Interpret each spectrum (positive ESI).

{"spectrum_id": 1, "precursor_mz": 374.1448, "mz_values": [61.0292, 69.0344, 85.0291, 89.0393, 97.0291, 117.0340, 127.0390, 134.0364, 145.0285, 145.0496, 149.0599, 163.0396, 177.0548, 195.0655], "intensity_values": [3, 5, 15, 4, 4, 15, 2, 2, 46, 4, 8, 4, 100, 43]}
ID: Tentatively COc1cc(C=CC(=O)O)ccc1OC1OC(CO)C(O)C(O)C1O or a related isomer (C16H20O9, [M+NH4]+). Likely class: Organooxygen compounds. Collision energy 27.5.
Peak formulas, by exact mass: 195.0655 C10H11O4+; 177.0548 C10H9O3+; 149.0599 C9H9O2+; 145.0285 C9H5O2+; 117.0340 C8H5O+; 97.0291 C5H5O2+; 85.0291 C4H5O2+; 69.0344 C4H5O+
Ranked candidates for C16H20O9 [M+NH4]+: COc1cc(C=CC(=O)O)ccc1OC1OC(CO)C(O)C(O)C1O 0.61; Feruloyl Hexoside, COc1cc(C=CC(=O)OC2OC(CO)C(O)C(O)C2O)ccc1O 0.12; none of these 0.27

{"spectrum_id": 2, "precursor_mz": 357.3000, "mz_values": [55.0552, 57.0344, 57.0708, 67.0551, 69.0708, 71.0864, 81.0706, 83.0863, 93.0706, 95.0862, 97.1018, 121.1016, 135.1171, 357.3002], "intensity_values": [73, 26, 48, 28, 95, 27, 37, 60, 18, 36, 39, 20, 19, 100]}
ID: Tentatively the lipid MG 18:1 (C21H40O4, [M+H]+). Collision energy 27.5.
Peak formulas, by exact mass: 357.3002 precursor; 135.1171 C10H15+; 121.1016 C9H13+; 97.1018 C7H13+; 95.0862 C7H11+; 93.0706 C7H9+; 83.0863 C6H11+; 81.0706 C6H9+; 71.0864 C5H11+; 69.0708 C5H9+; 67.0551 C5H7+; 57.0708 C4H9+; 57.0344 C3H5O+; 55.0552 C4H7+

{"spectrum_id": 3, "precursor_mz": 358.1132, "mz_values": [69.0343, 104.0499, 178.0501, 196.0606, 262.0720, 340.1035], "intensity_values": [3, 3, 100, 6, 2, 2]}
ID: [M+H]+ of C15H19NO9; probably HMBOA + O-Hex, COc1ccc2c(c1)OC(OC1OC(CO)C(O)C(O)C1O)C(=O)N2 or a near isomer. Collision energy 27.5.
Peak formulas, by exact mass: 196.0606 C9H10NO4+; 178.0501 C9H8NO3+
Ranked candidates for C15H19NO9 [M+H]+: HMBOA + O-Hex, COc1ccc2c(c1)OC(OC1OC(CO)C(O)C(O)C1O)C(=O)N2 0.72; COc1ccc2c(c1)OC(C1OC(CO)C(O)C(O)C1O)C(=O)N2O 0.03; none of these 0.25

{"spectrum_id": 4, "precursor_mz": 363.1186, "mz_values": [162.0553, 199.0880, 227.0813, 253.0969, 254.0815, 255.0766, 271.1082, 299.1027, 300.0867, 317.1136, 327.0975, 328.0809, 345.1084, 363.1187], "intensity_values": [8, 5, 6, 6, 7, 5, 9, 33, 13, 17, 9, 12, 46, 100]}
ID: Likely formula C17H18N2O7 ([M+H]+, ion C17H19N2O7+). Likely class: Carboxylic acids and derivatives. Collision energy 27.5.
Peak formulas, by exact mass: 363.1187 precursor; 345.1084 C17H17N2O6+ loss of H2O; 317.1136 C16H17N2O5+ loss of CH2O2; 300.0867 C16H14NO5+ loss of CH5NO2; 299.1027 C16H15N2O4+ loss of CH2O2 + H2O; 271.1082 C15H15N2O3+ loss of C2H4O4; 255.0766 C14H11N2O3+; 254.0815 C15H12NO3+; 227.0813 C13H11N2O2+; 199.0880 C12H11N2O+; 162.0553 C9H8NO2+

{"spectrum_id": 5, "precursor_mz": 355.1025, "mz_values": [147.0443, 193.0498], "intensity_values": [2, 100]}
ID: Tentatively Scopolin, COc1cc2ccc(=O)oc2cc1OC1OC(CO)C(O)C(O)C1O or a related isomer (C16H18O9, [M+H]+). Likely class: Coumarins and derivatives. Collision energy 27.5.
Peak formulas, by exact mass: 193.0498 C10H9O4+
Ranked candidates for C16H18O9 [M+H]+: Scopolin, COc1cc2ccc(=O)oc2cc1OC1OC(CO)C(O)C(O)C1O 0.63; Magnolioside, COc1cc2oc(=O)ccc2cc1OC1OC(CO)C(O)C(O)C1O 0.05; none of these 0.32

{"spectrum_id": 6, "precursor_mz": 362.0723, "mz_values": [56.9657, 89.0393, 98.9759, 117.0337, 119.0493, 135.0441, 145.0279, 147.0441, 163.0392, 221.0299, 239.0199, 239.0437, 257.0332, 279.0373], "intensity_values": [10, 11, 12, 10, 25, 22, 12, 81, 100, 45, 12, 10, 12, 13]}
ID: Small ions: 89.0393 C7H5+. No formula scored well. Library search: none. Collision energy 27.5.

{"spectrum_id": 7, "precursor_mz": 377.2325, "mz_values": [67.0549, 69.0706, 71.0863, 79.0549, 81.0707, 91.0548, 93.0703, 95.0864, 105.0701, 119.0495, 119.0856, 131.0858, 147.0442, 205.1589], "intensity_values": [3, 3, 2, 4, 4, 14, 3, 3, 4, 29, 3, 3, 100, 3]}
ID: Likely formula C22H32O5 ([M+H]+, ion C22H33O5+). Collision energy 27.5.
Peak formulas, by exact mass: 147.0442 C9H7O2+; 119.0495 C8H7O+; 91.0548 C7H7+

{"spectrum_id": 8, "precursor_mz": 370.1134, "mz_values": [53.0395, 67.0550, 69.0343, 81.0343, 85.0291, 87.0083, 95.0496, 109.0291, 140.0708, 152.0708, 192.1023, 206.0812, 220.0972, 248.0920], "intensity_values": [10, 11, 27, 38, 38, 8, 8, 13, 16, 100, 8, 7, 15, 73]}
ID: Ion formula probably C16H20NO9+. Collision energy 27.5.
Peak formulas, by exact mass: 248.0920 C13H14NO4+; 220.0972 C12H14NO3+; 206.0812 C11H12NO3+; 192.1023 C11H14NO2+; 152.0708 C8H10NO2+; 140.0708 C7H10NO2+; 109.0291 C6H5O2+; 95.0496 C6H7O+; 87.0083 C3H3O3+; 85.0291 C4H5O2+; 81.0343 C5H5O+; 69.0343 C4H5O+; 67.0550 C5H7+; 53.0395 C4H5+

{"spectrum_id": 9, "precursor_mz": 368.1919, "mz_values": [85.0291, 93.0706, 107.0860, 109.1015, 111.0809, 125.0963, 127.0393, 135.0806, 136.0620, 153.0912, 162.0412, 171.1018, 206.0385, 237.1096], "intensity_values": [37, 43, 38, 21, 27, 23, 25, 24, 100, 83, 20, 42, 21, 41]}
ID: Likely formula C15H26O9 ([M+NH4]+, ion C15H30NO9+). Collision energy 27.5.
Peak formulas, by exact mass: 171.1018 C9H15O3+; 153.0912 C9H13O2+; 135.0806 C9H11O+; 127.0393 C6H7O3+; 125.0963 C8H13O+; 111.0809 C7H11O+; 109.1015 C8H13+; 107.0860 C8H11+; 93.0706 C7H9+; 85.0291 C4H5O2+

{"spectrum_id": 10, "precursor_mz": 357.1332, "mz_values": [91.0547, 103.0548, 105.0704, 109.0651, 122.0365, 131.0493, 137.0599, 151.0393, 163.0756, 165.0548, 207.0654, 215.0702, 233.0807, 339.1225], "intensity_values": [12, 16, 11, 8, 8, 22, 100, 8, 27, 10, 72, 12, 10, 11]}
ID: Likely formula C20H20O6 ([M+H]+, ion C20H21O6+). Collision energy 27.5.
Peak formulas, by exact mass: 233.0807 C13H13O4+; 215.0702 C13H11O3+; 207.0654 C11H11O4+; 165.0548 C9H9O3+; 163.0756 C10H11O2+; 151.0393 C8H7O3+; 137.0599 C8H9O2+; 131.0493 C9H7O+; 109.0651 C7H9O+; 105.0704 C8H9+; 103.0548 C8H7+; 91.0547 C7H7+

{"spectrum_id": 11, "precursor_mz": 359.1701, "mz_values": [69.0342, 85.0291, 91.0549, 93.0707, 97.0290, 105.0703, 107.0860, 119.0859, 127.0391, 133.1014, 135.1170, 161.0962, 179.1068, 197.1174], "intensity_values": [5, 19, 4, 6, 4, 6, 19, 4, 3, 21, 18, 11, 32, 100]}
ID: Tentatively CC1(C)CC(OC2OC(CO)C(O)C(O)C2O)CC2(C)OC(=O)C=C12 or a related isomer (C17H26O8, [M+H]+). Likely class: Organooxygen compounds. Collision energy 27.5.
Peak formulas, by exact mass: 197.1174 C11H17O3+; 179.1068 C11H15O2+; 161.0962 C11H13O+; 135.1170 C10H15+; 133.1014 C10H13+; 119.0859 C9H11+; 107.0860 C8H11+; 105.0703 C8H9+; 97.0290 C5H5O2+; 93.0707 C7H9+; 91.0549 C7H7+; 85.0291 C4H5O2+; 69.0342 C4H5O+
Ranked candidates for C17H26O8 [M+H]+: CC1(C)CC(OC2OC(CO)C(O)C(O)C2O)CC2(C)OC(=O)C=C12 0.61; none of these 0.39

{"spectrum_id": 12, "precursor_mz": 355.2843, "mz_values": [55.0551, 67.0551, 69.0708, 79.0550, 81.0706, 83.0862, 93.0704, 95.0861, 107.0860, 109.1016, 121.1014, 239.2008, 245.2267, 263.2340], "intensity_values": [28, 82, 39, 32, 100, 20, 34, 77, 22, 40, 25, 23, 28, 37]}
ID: Likely formula C21H38O4 ([M+H]+, ion C21H39O4+). Collision energy 27.5.
Peak formulas, by exact mass: 245.2267 C18H29+; 239.2008 C15H27O2+; 121.1014 C9H13+; 109.1016 C8H13+; 107.0860 C8H11+; 95.0861 C7H11+; 93.0704 C7H9+; 83.0862 C6H11+; 81.0706 C6H9+; 79.0550 C6H7+; 69.0708 C5H9+; 67.0551 C5H7+; 55.0551 C4H7+

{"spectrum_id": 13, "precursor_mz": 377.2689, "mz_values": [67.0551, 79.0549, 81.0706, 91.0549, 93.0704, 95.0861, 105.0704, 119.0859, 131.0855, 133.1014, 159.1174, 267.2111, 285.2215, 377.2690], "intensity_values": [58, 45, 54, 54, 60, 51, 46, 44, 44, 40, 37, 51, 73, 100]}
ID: Likely the lipid MG 20:5 (C23H36O4, [M+H]+). Collision energy 27.5.
Peak formulas, by exact mass: 377.2690 precursor; 285.2215 C20H29O+ loss of C3H8O3; 267.2111 C20H27+; 159.1174 C12H15+; 133.1014 C10H13+; 131.0855 C10H11+; 119.0859 C9H11+; 105.0704 C8H9+; 95.0861 C7H11+; 93.0704 C7H9+; 91.0549 C7H7+; 81.0706 C6H9+; 79.0549 C6H7+; 67.0551 C5H7+

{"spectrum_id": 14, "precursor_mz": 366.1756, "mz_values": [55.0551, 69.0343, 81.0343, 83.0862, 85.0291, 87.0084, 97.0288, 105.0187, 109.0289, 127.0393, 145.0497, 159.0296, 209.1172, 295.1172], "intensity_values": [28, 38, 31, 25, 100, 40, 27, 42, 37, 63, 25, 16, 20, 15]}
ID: Tentatively CCC=CCCOC1OC(COC(=O)CC(=O)O)C(O)C(O)C1O or a related isomer (C15H24O9, [M+NH4]+). Collision energy 27.5.
Peak formulas, by exact mass: 209.1172 C12H17O3+; 159.0296 C6H7O5+; 145.0497 C6H9O4+; 127.0393 C6H7O3+; 109.0289 C6H5O2+; 105.0187 C3H5O4+; 97.0288 C5H5O2+; 87.0084 C3H3O3+; 85.0291 C4H5O2+; 83.0862 C6H11+; 81.0343 C5H5O+; 69.0343 C4H5O+; 55.0551 C4H7+
Ranked candidates for C15H24O9 [M+NH4]+: CCC=CCCOC1OC(COC(=O)CC(=O)O)C(O)C(O)C1O 0.43; none of these 0.57

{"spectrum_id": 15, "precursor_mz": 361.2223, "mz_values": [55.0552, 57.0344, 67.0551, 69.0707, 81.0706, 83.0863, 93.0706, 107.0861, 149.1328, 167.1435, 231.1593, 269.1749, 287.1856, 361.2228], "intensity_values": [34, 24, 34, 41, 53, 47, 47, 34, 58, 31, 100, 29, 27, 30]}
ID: Likely formula C18H32O7 ([M+H]+, ion C18H33O7+). Collision energy 27.5.
Peak formulas, by exact mass: 361.2228 precursor; 287.1856 C15H27O5+ loss of C3H6O2; 269.1749 C15H25O4+ loss of C3H8O3; 231.1593 C12H23O4+; 167.1435 C11H19O+; 149.1328 C11H17+; 107.0861 C8H11+; 93.0706 C7H9+; 83.0863 C6H11+; 81.0706 C6H9+; 69.0707 C5H9+; 67.0551 C5H7+; 57.0344 C3H5O+; 55.0552 C4H7+

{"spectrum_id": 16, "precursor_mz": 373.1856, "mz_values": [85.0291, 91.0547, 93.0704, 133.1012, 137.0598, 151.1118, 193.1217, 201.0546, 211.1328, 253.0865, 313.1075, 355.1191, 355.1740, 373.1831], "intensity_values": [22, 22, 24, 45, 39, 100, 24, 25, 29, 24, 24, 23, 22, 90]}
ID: Precursor loses C6H10O5 to 211.1328, C6H12O6 to 193.1217. Small ions: 151.1118 C10H15O+, 133.1012 C10H13+, 93.0704 C7H9+, 91.0547 C7H7+, 85.0291 C4H5O2+. Often a marker: 91.0547 (benzyl or tropylium); isomers are possible. No formula scored well. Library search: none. Collision energy 27.5.

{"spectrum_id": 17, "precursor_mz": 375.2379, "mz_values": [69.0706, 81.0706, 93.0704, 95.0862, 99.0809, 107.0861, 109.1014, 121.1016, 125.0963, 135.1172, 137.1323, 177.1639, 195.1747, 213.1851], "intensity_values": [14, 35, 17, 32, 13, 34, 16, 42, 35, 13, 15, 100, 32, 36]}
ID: Tentatively Tsangane L 3-glucoside, CC1=C(CCC(C)O)C(C)(C)CC(OC2OC(CO)C(O)C(O)C2O)C1 or a related isomer (C19H34O7, [M+H]+). Likely class: Prenol lipids. Collision energy 27.5.
Peak formulas, by exact mass: 213.1851 C13H25O2+; 195.1747 C13H23O+; 177.1639 C13H21+; 137.1323 C10H17+; 135.1172 C10H15+; 125.0963 C8H13O+; 121.1016 C9H13+; 109.1014 C8H13+; 107.0861 C8H11+; 99.0809 C6H11O+; 95.0862 C7H11+; 93.0704 C7H9+; 81.0706 C6H9+; 69.0706 C5H9+
Ranked candidates for C19H34O7 [M+H]+: Tsangane L 3-glucoside, CC1=C(CCC(C)O)C(C)(C)CC(OC2OC(CO)C(O)C(O)C2O)C1 0.32; CC1=C(CCC(C)OC2OC(CO)C(O)C(O)C2O)C(C)(C)CC(O)C1 0.12; none of these 0.56

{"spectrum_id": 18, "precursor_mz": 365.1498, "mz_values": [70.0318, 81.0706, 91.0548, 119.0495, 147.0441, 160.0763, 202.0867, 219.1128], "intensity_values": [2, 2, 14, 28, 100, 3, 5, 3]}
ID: Tentatively COC(=O)C(Cc1c[nH]c2ccccc12)NC(=O)C=Cc1ccc(O)cc1 (C21H20N2O4, [M+H]+). Collision energy 27.5.
Peak formulas, by exact mass: 202.0867 C12H12NO2+; 147.0441 C9H7O2+; 119.0495 C8H7O+; 91.0548 C7H7+
Ranked candidates for C21H20N2O4 [M+H]+: COC(=O)C(Cc1c[nH]c2ccccc12)NC(=O)C=Cc1ccc(O)cc1 0.57; none of these 0.43

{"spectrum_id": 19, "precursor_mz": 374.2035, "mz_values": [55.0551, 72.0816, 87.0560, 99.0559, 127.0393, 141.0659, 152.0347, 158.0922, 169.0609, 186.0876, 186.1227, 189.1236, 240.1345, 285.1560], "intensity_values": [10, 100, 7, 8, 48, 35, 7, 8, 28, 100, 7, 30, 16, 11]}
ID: Likely formula C15H27N5O6 ([M+H]+, ion C15H28N5O6+). Collision energy 27.5.
Peak formulas, by exact mass: 285.1560 C12H21N4O4+ loss of C3H7NO2; 240.1345 C11H18N3O3+; 189.1236 C8H17N2O3+; 186.0876 C7H12N3O3+; 169.0609 C7H9N2O3+; 158.0922 C6H12N3O2+; 152.0347 C7H6NO3+; 141.0659 C6H9N2O2+; 127.0393 C6H7O3+; 99.0559 C4H7N2O+; 87.0560 C3H7N2O+; 72.0816 C4H10N+; 55.0551 C4H7+

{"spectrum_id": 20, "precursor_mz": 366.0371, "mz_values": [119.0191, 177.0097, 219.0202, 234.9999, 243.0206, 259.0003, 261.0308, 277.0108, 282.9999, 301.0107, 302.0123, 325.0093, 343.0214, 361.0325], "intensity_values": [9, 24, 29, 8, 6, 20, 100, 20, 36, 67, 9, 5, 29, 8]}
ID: Likely metal adduct ion. Collision energy 27.5.

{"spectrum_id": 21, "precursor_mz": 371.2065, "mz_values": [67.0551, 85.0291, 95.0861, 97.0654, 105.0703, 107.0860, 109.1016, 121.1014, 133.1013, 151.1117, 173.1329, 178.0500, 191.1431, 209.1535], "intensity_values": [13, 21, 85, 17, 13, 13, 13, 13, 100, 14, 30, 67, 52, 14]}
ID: Likely formula C19H30O7 ([M+H]+, ion C19H31O7+). Likely class: Prenol lipids. Collision energy 27.5.
Peak formulas, by exact mass: 209.1535 C13H21O2+; 191.1431 C13H19O+; 173.1329 C13H17+; 151.1117 C10H15O+; 133.1013 C10H13+; 121.1014 C9H13+; 109.1016 C8H13+; 107.0860 C8H11+; 105.0703 C8H9+; 97.0654 C6H9O+; 95.0861 C7H11+; 85.0291 C4H5O2+; 67.0551 C5H7+

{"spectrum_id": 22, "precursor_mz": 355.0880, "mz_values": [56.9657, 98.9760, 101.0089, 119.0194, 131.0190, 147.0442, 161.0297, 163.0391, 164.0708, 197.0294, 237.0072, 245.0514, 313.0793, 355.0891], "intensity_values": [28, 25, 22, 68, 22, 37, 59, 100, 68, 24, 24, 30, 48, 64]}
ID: Precursor loses C2H2O to 313.0793. No formula scored well. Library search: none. Collision energy 27.5.

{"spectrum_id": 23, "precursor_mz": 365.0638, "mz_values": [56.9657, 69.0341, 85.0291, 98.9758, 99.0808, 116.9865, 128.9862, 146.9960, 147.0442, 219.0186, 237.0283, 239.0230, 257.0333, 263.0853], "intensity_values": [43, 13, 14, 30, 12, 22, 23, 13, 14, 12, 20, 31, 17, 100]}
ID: Small ions: 99.0808 C6H11O+, 85.0291 C4H5O2+, 69.0341 C4H5O+. No formula scored well. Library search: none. Collision energy 27.5.

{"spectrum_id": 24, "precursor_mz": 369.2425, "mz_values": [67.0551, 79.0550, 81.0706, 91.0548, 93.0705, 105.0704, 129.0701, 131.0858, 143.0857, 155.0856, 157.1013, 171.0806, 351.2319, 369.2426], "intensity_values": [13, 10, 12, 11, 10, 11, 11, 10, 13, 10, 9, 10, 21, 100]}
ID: Ion formula C24H33O3+; adduct and structure open. Collision energy 27.5.
Peak formulas, by exact mass: 369.2426 precursor; 171.0806 C12H11O+; 157.1013 C12H13+; 155.0856 C12H11+; 143.0857 C11H11+; 131.0858 C10H11+; 129.0701 C10H9+; 105.0704 C8H9+; 93.0705 C7H9+; 91.0548 C7H7+; 81.0706 C6H9+; 79.0550 C6H7+; 67.0551 C5H7+

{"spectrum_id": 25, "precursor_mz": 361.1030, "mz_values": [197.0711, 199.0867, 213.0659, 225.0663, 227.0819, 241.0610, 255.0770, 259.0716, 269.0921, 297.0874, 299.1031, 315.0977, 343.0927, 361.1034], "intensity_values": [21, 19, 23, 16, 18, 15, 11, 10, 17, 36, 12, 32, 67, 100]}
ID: Likely formula C17H16N2O7 ([M+H]+, ion C17H17N2O7+). Collision energy 27.5.
Peak formulas, by exact mass: 361.1034 precursor; 343.0927 C17H15N2O6+ loss of H2O; 315.0977 C16H15N2O5+ loss of CH2O2; 299.1031 C16H15N2O4+ loss of CH2O3; 297.0874 C16H13N2O4+ loss of CH2O2 + H2O; 269.0921 C15H13N2O3+ loss of C2H4O4; 259.0716 C13H11N2O4+; 255.0770 C14H11N2O3+; 241.0610 C13H9N2O3+; 227.0819 C13H11N2O2+; 225.0663 C13H9N2O2+; 213.0659 C12H9N2O2+; 199.0867 C12H11N2O+; 197.0711 C12H9N2O+

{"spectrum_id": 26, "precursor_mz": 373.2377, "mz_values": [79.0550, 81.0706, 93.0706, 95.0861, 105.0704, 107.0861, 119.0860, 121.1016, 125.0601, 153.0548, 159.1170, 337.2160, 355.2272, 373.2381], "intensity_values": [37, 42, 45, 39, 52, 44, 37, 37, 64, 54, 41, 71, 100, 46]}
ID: Likely formula C23H32O4 ([M+H]+, ion C23H33O4+). Collision energy 27.5.
Peak formulas, by exact mass: 373.2381 precursor; 355.2272 C23H31O3+ loss of H2O; 159.1170 C12H15+; 153.0548 C8H9O3+; 125.0601 C7H9O2+; 121.1016 C9H13+; 119.0860 C9H11+; 107.0861 C8H11+; 105.0704 C8H9+; 95.0861 C7H11+; 93.0706 C7H9+; 81.0706 C6H9+; 79.0550 C6H7+

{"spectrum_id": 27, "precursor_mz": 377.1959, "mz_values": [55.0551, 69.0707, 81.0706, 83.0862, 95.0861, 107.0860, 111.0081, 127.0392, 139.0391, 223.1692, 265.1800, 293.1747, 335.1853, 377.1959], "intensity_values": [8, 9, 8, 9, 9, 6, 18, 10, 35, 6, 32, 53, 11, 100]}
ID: Likely formula C21H28O6 ([M+H]+, ion C21H29O6+). Collision energy 27.5.
Peak formulas, by exact mass: 377.1959 precursor; 293.1747 C17H25O4+ loss of C4H4O2; 265.1800 C16H25O3+; 223.1692 C14H23O2+; 139.0391 C7H7O3+; 127.0392 C6H7O3+; 111.0081 C5H3O3+; 107.0860 C8H11+; 95.0861 C7H11+; 83.0862 C6H11+; 81.0706 C6H9+; 69.0707 C5H9+; 55.0551 C4H7+

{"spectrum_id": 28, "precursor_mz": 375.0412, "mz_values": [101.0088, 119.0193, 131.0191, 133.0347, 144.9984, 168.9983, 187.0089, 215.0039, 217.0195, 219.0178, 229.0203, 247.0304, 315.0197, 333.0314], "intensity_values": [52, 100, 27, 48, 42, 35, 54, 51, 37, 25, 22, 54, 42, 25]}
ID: Precursor loses C2H2O to 333.0314. No formula scored well. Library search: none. Collision energy 27.5.

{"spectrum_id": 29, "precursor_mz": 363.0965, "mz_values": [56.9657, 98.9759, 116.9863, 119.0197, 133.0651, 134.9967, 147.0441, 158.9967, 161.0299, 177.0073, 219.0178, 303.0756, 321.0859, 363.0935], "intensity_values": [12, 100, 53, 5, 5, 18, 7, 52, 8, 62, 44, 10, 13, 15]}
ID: Probably not a sample metabolite as such: calcium adduct ion, CaC13H23O9+. Collision energy 27.5.

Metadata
Species named by the depositors: Nephrolepis auriculata
Instrument: Q Exactive
Project: Reference metabolome of Nephrolepis auriculata, several tissues, redundant spectra removed
